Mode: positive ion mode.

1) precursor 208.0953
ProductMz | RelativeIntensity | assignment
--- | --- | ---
208.0952 | 100 | C11H14NO3+ (precursor)
148.0746 | 14 | C9H10NO+ loss of C2H4O2
190.0858 | 10 | C11H12NO2+ loss of H2O
160.0929 | 7 | 
105.0675 | 4 | 
76.0411 | 3 | C2H6NO2+
121.0650 | 3 | C8H9O+ loss of C3H5NO2
149.0784 | 2 | 
86.0985 | 2 | 
148.0292 | 2 | 
Ion formula probably C11H14NO3+. tR 173 s.

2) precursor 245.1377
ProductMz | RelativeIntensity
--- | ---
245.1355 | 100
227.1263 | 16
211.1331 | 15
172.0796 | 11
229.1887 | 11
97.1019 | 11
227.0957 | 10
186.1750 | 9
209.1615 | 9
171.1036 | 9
Ion formula probably C12H21O5+. A better scan would help confirm this. tR 175 s.

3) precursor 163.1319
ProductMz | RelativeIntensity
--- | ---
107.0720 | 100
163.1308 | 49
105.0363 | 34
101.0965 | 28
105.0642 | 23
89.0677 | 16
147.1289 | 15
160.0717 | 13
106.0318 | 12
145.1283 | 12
Ion formula probably C8H19O3+. tR 179 s.

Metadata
Organism or sample type: Homo sapiens
Instrument: maXis
Extract: 80% methanol
Treatment: decomposition of donor body outdoors
Clinical group: deceased
Method: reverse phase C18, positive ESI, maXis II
Material: skin swab
Project: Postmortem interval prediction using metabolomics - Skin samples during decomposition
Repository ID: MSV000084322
